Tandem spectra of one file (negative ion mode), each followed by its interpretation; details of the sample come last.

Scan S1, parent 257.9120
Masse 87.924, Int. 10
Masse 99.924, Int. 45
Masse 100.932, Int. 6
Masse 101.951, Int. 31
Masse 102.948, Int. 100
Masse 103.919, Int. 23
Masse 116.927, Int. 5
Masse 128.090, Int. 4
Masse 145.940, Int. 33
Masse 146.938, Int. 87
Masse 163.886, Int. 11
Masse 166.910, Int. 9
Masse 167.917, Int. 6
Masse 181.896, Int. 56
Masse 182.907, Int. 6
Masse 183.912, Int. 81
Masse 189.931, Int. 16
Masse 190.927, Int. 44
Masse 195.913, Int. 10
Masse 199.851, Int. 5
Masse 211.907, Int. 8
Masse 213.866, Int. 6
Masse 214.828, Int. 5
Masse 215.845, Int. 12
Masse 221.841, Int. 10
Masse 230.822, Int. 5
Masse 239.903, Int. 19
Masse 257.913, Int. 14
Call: Reads as inorganic or metal-containing ion. The spectrum may be mixed. Observed at 0.7 min. Energy setting: 40.

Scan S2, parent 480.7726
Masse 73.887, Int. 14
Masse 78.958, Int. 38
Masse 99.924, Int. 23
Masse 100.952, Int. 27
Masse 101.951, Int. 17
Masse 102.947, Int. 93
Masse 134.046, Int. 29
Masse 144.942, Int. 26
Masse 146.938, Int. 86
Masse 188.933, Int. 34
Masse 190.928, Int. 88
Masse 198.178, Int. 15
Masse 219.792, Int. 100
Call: Reads as inorganic or metal-containing ion. The spectrum may be mixed. Observed at 0.7 min. Energy setting: 40.

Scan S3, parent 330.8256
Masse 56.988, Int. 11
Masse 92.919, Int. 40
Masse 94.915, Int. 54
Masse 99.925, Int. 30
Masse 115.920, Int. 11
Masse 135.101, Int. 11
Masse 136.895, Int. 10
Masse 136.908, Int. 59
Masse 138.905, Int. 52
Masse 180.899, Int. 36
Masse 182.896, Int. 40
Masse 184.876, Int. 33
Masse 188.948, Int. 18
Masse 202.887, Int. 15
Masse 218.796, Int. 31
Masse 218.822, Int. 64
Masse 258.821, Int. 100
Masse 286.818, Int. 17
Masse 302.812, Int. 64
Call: Reads as inorganic or metal-containing ion. Observed at 0.7 min. Energy setting: 40.

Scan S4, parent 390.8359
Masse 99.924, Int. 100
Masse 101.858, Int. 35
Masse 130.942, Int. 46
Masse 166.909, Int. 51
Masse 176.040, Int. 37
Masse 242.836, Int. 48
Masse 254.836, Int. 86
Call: Reads as inorganic or metal-containing ion. Observed at 0.7 min. Energy setting: 40.

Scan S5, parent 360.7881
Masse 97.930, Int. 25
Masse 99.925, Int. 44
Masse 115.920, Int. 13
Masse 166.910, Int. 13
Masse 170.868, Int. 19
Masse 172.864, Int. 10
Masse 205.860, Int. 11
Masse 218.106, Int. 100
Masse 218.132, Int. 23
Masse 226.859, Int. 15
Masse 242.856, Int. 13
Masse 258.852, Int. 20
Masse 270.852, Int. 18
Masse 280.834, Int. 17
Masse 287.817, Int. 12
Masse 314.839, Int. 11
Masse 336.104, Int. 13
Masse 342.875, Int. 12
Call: Reads as inorganic or metal-containing ion. The spectrum may be mixed. Observed at 0.7 min. Energy setting: 40.

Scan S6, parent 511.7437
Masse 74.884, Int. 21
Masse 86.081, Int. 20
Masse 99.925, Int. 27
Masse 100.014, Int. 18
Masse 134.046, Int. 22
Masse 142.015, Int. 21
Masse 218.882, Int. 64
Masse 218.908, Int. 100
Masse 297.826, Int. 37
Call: Reads as inorganic or metal-containing ion. The spectrum may be mixed. Observed at 0.7 min. Energy setting: 40.

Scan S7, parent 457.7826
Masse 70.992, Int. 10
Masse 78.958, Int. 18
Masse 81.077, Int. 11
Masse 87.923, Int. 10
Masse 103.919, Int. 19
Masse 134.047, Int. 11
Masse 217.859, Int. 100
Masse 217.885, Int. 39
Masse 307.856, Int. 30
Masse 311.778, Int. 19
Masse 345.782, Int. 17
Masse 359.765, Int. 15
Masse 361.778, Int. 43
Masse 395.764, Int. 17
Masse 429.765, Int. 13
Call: Reads as inorganic or metal-containing ion. Observed at 0.7 min. Energy setting: 40.

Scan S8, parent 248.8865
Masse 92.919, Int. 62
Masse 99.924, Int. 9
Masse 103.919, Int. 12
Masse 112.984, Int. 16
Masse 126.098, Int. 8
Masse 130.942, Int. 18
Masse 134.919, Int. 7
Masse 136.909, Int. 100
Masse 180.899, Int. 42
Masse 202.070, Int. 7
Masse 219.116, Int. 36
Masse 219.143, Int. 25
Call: Reads as inorganic or metal-containing ion. Observed at 0.7 min. Energy setting: 40.

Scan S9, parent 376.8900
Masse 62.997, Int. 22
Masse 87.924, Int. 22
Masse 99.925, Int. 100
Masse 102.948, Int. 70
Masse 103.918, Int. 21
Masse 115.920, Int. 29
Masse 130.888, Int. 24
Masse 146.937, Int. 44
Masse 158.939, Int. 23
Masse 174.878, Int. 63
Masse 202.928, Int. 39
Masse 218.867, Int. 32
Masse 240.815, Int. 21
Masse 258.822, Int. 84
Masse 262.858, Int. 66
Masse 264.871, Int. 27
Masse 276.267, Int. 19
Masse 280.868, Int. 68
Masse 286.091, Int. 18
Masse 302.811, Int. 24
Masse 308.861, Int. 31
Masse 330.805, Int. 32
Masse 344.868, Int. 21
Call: Reads as inorganic or metal-containing ion. The spectrum may be mixed. Observed at 0.7 min. Energy setting: 40.

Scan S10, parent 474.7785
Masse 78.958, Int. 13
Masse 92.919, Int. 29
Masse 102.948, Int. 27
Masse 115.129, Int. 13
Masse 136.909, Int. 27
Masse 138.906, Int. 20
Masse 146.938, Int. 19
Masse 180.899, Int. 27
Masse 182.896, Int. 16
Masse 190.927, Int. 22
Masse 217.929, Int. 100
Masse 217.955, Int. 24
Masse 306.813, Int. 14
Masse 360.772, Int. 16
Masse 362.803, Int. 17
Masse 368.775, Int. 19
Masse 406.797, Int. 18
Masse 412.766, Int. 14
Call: Reads as inorganic or metal-containing ion. The spectrum may be mixed. Observed at 0.7 min. Energy setting: 40.

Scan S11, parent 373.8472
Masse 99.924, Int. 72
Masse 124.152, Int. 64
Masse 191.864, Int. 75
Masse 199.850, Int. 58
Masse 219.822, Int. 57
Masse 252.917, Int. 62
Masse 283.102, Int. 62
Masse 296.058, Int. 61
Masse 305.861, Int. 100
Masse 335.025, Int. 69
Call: Reads as inorganic or metal-containing ion. Observed at 0.8 min. Energy setting: 40.

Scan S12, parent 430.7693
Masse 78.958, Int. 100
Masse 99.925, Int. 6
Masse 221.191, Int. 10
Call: Reads as inorganic or metal-containing ion. The spectrum may be mixed. Observed at 0.8 min. Energy setting: 40.

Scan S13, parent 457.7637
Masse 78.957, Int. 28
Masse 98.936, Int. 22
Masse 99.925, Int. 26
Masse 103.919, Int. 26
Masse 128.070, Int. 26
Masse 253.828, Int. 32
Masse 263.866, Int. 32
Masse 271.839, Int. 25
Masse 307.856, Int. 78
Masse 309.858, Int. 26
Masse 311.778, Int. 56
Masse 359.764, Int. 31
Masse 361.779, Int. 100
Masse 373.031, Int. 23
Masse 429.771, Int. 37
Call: Reads as inorganic or metal-containing ion. Observed at 0.8 min. Energy setting: 40.

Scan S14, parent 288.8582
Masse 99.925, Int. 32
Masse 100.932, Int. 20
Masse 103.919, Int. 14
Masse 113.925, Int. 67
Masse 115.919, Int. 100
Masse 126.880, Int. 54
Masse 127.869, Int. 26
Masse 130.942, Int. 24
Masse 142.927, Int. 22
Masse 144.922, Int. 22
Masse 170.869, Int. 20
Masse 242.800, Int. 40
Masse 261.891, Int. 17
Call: Reads as inorganic or metal-containing ion. Observed at 0.8 min. Energy setting: 40.

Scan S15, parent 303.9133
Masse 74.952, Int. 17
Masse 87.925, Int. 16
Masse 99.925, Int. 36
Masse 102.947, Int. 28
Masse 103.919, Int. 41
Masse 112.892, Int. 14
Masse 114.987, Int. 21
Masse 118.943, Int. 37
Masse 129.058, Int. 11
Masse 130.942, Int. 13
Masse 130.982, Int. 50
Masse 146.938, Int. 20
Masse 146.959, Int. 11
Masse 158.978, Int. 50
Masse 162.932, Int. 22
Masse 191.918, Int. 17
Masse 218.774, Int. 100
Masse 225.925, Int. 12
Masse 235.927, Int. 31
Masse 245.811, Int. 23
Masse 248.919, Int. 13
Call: Reads as inorganic or metal-containing ion. Observed at 0.8 min. Energy setting: 40.

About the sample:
Source: Edwardsiella tarda
MS platform: Agilent 6470A
Strain: ATCC 15947
Treatment: exogenous L-arginine
Time: 5 h
Medium: M9 minimal medium
Material: Bacterial cells
Sample metadata: sample source: Wild-type
Dataset: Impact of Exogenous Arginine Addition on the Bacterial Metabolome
